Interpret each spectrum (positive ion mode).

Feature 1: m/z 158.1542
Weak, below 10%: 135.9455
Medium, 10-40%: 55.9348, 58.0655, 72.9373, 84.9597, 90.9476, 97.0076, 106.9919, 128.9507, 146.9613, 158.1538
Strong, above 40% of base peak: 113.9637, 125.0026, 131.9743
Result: Best ion formula, uncertain: C9H20NO+. The call may need more than this one scan. Much of the strong signal is not assigned to this ion. Elutes at 0.3 min.

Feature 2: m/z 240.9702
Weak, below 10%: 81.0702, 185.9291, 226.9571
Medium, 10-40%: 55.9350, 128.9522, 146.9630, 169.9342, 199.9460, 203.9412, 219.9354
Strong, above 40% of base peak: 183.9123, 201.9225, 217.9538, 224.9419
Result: Likely inorganic or metal-containing ion. Elutes at 0.3 min.

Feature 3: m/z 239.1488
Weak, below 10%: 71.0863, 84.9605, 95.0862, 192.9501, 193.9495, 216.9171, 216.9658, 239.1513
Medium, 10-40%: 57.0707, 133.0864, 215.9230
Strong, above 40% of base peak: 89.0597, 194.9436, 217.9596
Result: Ion formula C10H23O6+; adduct and structure open. Much of the strong signal is not assigned to this ion. Elutes at 0.7 min.

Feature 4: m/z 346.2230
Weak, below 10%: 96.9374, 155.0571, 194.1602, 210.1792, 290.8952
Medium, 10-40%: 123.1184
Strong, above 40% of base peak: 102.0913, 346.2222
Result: Likely formula C17H31NO6 ([M+H]+, ion C17H32NO6+). A better scan would help confirm this. Elutes at 0.8 min.
Chance of each structure for C17H31NO6 [M+H]+: CC1(C)CC(OC(=O)CCC(=O)OCCO)CC(C)(C)N1CCO (in silico): 13%; CC1(C)CC(OCCOC(=O)CCC(=O)O)CC(C)(C)N1CCO (in silico): 4%; none of these: 83%
Peaks: 102.0913 = C5H12NO+; 346.2222 = C17H32NO6+ precursor

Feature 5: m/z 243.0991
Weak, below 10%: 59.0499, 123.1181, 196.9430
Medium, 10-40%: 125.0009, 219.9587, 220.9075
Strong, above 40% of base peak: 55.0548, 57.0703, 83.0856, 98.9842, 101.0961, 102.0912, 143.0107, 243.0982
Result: Tentatively 2-butoxyethyl 2-hydroxyethyl hydrogen phosphate, CCCCOCCOP(=O)(O)OCCO or a related isomer (C8H19O6P, [M+H]+). Class: Organic phosphoric acids and derivatives. Elutes at 1.5 min.
Chance of each structure for C8H19O6P [M+H]+: 2-butoxyethyl 2-hydroxyethyl hydrogen phosphate, CCCCOCCOP(=O)(O)OCCO: 35%; 2-(2-butoxyethoxy)ethyl dihydrogen phosphate, CCCCOCCOCCOP(=O)(O)O: 16%; none of these: 49%
Peaks: 55.0548 = C4H7+ loss of C4H13O6P; 57.0703 = C4H9+ loss of C4H11O6P; 59.0499 = C3H7O+ loss of C5H13O5P; 83.0856 = C6H11+ loss of C2H9O6P; 98.9842 = H4O4P+ loss of C8H16O2; 101.0961 = C6H13O+ loss of C2H7O5P; 125.0009 = C2H6O4P+ loss of C6H14O2; 143.0107 = C2H8O5P+ loss of C6H12O; 243.0982 = C8H20O6P+ precursor

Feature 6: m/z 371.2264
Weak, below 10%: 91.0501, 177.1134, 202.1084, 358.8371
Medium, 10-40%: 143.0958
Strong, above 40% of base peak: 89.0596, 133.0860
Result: Likely Octaethylene glycol, OCCOCCOCCOCCOCCOCCOCCOCCO (C16H34O9, [M+H]+). Class: Organooxygen compounds. Elutes at 2.0 min.
Chance of each structure for C16H34O9 [M+H]+: Octaethylene glycol, OCCOCCOCCOCCOCCOCCOCCOCCO: 89%; none of these: 11%
Peaks: 89.0596 = C4H9O2+ from *CCOCCO; 133.0860 = C6H13O3+ from *CCOCCOCCO; 177.1134 = C8H17O4+ from *CCOCCOCCOCCO

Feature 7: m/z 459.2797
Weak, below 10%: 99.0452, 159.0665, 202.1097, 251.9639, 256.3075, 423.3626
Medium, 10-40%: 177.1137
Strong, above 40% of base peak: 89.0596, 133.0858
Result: Likely decaethylene glycol, OCCOCCOCCOCCOCCOCCOCCOCCOCCOCCO (C20H42O11, [M+H]+). Class: Organooxygen compounds. Elutes at 2.2 min.
Chance of each structure for C20H42O11 [M+H]+: decaethylene glycol, OCCOCCOCCOCCOCCOCCOCCOCCOCCOCCO: 89%; none of these: 11%
Peaks: 89.0596 = C4H9O2+ from *CCOCCO; 99.0452 = C5H7O2+; 133.0858 = C6H13O3+ from *CCOCCOCCO

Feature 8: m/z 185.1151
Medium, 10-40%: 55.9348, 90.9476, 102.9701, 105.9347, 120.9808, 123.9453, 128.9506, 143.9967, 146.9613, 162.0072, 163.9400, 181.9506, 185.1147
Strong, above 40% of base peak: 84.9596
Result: Best ion formula, uncertain: C8H18NaO3+. Another ion of the same compound would help confirm this. Much of the strong signal is not assigned to this ion. Elutes at 2.4 min.

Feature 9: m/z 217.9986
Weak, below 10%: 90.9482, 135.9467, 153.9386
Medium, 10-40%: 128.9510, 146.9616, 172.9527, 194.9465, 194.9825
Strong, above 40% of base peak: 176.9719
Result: Likely inorganic or metal-containing ion. Elutes at 3.7 min.

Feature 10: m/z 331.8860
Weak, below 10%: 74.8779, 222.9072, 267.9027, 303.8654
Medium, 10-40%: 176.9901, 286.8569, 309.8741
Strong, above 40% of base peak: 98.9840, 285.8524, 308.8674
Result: Likely inorganic or metal-containing ion. Elutes at 4.5 min.

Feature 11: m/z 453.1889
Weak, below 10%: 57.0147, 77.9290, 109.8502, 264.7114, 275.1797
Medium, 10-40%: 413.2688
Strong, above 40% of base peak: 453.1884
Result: Ion formula C24H30NaO7+; adduct and structure open. Another ion of the same compound would help confirm this. Elutes at 4.5 min.

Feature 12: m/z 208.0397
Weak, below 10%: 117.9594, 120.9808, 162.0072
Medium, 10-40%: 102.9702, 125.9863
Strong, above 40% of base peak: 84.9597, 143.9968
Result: Probably not a sample metabolite as such: calcium adduct ion, CaC7H10N3O2+. Elutes at 4.6 min.

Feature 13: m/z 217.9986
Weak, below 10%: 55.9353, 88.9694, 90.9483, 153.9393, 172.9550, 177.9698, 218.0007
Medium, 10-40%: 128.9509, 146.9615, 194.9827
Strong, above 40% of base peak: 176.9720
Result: Likely inorganic or metal-containing ion. Elutes at 4.6 min.

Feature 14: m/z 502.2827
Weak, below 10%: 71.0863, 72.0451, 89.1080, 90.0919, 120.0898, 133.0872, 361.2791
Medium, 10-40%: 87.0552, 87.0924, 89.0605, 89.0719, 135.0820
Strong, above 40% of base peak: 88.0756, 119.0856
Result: Unknown. Elutes at 4.8 min.

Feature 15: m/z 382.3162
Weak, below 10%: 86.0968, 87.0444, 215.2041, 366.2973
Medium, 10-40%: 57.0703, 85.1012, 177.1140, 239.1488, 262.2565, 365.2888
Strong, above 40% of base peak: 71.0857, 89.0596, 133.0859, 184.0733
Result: Neutral losses: NH3 to 365.2888. Elutes at 5.0 min.

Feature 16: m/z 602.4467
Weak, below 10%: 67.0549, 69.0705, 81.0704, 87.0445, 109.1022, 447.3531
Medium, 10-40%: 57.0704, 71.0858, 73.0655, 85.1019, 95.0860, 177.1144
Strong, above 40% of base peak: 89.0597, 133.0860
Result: Tentatively CCCCCCCCCOCCOCCOCCOCCOCCOCCOCCOCCOCCOCCO (C29H60O11, [M+NH4]+). Class: Organooxygen compounds. Elutes at 5.0 min.
Chance of each structure for C29H60O11 [M+NH4]+: CCCCCCCCCOCCOCCOCCOCCOCCOCCOCCOCCOCCOCCO: 58%; none of these: 42%
Peaks: 57.0704 = C4H9+; 67.0549 = C5H7+; 69.0705 = C5H9+; 71.0858 = C5H11+; 73.0655 = C4H9O+; 81.0704 = C6H9+; 85.1019 = C6H13+; 87.0445 = C4H7O2+; 89.0597 = C4H9O2+; 95.0860 = C7H11+; 109.1022 = C8H13+; 133.0860 = C6H13O3+; 177.1144 = C11H15NO+•

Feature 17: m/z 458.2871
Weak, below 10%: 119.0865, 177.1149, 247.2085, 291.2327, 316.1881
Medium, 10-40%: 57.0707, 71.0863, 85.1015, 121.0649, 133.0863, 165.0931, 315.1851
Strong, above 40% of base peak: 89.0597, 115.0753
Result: No confident match or formula. Elutes at 5.1 min.

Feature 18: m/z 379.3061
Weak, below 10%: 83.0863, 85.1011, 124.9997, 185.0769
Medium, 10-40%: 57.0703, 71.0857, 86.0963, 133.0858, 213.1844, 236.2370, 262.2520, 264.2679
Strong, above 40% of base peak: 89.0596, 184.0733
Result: Unknown. Elutes at 5.2 min.

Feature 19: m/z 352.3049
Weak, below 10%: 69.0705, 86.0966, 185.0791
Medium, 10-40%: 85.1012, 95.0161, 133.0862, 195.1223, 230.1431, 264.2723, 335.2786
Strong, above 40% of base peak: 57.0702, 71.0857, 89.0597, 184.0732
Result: Neutral losses: NH3 to 335.2786. Elutes at 5.2 min.

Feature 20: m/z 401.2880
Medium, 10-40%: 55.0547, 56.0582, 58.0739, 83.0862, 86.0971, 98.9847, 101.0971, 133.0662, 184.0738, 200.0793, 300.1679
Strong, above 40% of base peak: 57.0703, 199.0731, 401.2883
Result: Unknown. Elutes at 5.2 min.

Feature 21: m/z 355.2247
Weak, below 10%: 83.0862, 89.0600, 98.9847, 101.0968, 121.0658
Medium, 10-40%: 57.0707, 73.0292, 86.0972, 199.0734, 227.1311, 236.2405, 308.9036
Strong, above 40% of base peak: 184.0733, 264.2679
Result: Unknown. Elutes at 5.2 min.

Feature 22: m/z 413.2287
Medium, 10-40%: 55.0547, 83.0856, 86.0964, 89.0598, 101.0961, 135.0804, 138.9807, 184.0734, 213.0522, 271.1537, 313.1404
Strong, above 40% of base peak: 57.0703, 119.0855, 156.9895
Result: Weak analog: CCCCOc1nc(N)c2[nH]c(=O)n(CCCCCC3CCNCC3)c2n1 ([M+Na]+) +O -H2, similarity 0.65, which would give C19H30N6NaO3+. Elutes at 5.2 min.

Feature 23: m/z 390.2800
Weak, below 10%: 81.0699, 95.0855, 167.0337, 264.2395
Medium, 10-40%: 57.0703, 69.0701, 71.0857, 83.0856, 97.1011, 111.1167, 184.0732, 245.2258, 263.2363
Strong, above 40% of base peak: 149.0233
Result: Not annotated. Elutes at 5.2 min.

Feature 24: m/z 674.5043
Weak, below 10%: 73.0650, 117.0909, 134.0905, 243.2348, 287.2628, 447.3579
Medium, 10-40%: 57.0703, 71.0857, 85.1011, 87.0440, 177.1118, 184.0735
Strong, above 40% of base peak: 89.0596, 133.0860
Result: Tentatively CCCCCCCCCCCOCCOCCOCCOCCOCCOCCOCCOCCOCCOCCOCCO or a related isomer (C33H68O12, [M+NH4]+). Class: Organooxygen compounds. Elutes at 5.3 min.
Chance of each structure for C33H68O12 [M+NH4]+: CCCCCCCCCCCOCCOCCOCCOCCOCCOCCOCCOCCOCCOCCOCCO: 65%; none of these: 35%
Peaks: 57.0703 = C4H9+; 71.0857 = C5H11+; 73.0650 = C4H9O+; 85.1011 = C6H13+; 87.0440 = C4H7O2+; 89.0596 = C4H9O2+; 117.0909 = C6H13O2+; 133.0860 = C6H13O3+; 177.1118 = C8H17O4+; 184.0735 = C9H12O4+•

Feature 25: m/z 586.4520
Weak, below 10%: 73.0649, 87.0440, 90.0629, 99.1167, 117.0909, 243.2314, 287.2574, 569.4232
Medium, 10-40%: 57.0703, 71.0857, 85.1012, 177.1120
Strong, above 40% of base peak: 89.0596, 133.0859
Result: Tentatively CCCCCCCCCCCOCCOCCOCCOCCOCCOCCOCCOCCOCCO or a related isomer (C29H60O10, [M+NH4]+). Class: Organooxygen compounds. Elutes at 5.3 min.
Chance of each structure for C29H60O10 [M+NH4]+: CCCCCCCCCCCOCCOCCOCCOCCOCCOCCOCCOCCOCCO: 52%; none of these: 48%
Peaks: 57.0703 = C4H9+; 71.0857 = C5H11+; 73.0649 = C4H9O+; 85.1012 = C6H13+; 87.0440 = C4H7O2+; 89.0596 = C4H9O2+; 99.1167 = C7H15+; 117.0909 = C6H13O2+; 133.0859 = C6H13O3+; 177.1120 = C8H17O4+; 243.2314 = C15H31O2+

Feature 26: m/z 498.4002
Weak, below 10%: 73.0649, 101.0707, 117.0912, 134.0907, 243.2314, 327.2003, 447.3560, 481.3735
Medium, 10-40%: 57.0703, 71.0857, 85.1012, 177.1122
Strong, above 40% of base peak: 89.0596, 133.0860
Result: Tentatively CCCCCCCCCCCOCCOCCOCCOCCOCCOCCOCCO or a related isomer (C25H52O8, [M+NH4]+). Class: Organooxygen compounds. Elutes at 5.3 min.
Chance of each structure for C25H52O8 [M+NH4]+: CCCCCCCCCCCOCCOCCOCCOCCOCCOCCOCCO: 54%; none of these: 46%
Peaks: 57.0703 = C4H9+; 71.0857 = C5H11+; 73.0649 = C4H9O+; 85.1012 = C6H13+; 89.0596 = C4H9O2+; 117.0912 = C6H13O2+; 133.0860 = C6H13O3+; 177.1122 = C8H17O4+; 243.2314 = C15H31O2+; 327.2003 = C14H31O8+ loss of C11H25N; 481.3735 = C25H53O8+ loss of NH3

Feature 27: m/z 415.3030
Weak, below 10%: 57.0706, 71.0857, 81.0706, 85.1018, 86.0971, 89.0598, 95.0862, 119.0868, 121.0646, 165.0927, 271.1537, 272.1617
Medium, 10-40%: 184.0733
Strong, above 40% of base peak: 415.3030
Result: Unknown. Elutes at 5.3 min.

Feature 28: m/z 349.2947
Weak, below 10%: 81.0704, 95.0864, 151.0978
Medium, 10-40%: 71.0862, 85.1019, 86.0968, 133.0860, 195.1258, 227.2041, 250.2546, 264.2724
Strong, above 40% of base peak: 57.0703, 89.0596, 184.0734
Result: Unassigned. Elutes at 5.3 min.

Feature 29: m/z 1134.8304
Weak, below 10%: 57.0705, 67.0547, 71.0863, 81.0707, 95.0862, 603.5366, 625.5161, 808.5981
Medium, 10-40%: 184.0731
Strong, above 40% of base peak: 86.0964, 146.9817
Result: No annotation. Elutes at 5.4 min.

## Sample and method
Instrument: Q Exactive
Study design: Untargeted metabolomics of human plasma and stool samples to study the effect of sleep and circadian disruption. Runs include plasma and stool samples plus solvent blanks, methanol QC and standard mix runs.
Method: C18 RP-UHPLC, positive mode, Q Exactive
Run type: blank
Data set: ONR HumanStudy
Keywords: Sleep
Accession: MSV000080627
